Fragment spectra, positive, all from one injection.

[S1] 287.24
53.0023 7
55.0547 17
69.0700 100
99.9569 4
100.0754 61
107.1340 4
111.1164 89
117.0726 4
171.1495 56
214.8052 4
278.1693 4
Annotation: Fragments with one fitting formula: 111.1164 C8H15+, 69.0700 C5H9+, 55.0547 C4H7+. No formula scored well. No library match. It comes off at 14.2 min.

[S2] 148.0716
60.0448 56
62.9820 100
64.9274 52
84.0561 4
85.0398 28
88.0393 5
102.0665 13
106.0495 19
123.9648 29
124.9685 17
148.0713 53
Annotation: Fragments with one fitting formula: 106.0495 C3H8NO3+, 102.0665 C3H8N3O+, 88.0393 C3H6NO2+, 85.0398 C3H5N2O+, 60.0448 C2H6NO+. No formula scored well. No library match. It comes off at 13.3 min.

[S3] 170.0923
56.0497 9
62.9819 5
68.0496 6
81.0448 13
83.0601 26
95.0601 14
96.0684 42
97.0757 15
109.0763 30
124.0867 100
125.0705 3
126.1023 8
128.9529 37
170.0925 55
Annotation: Fragments with one fitting formula: 126.1023 C6H12N3+, 124.0867 C6H10N3+, 109.0763 C6H9N2+, 97.0757 C5H9N2+, 95.0601 C5H7N2+, 83.0601 C4H7N2+, 81.0448 C4H5N2+, 68.0496 C4H6N+, 56.0497 C3H6N+. No formula scored well. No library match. It comes off at 13.5 min.

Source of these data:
Organism or sample type: Homo sapiens
MS platform: Q Exactive
Study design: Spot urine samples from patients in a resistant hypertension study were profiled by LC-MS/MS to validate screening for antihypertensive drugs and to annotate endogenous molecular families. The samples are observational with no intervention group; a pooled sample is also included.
Sample: smoking: NonSmoker; clinical group: resistant hypertension patients; method: pHILIC, Q Exactive, positive mode MS/MS; material: urine; extract: chloroform/methanol/water (1:3:1)
Study: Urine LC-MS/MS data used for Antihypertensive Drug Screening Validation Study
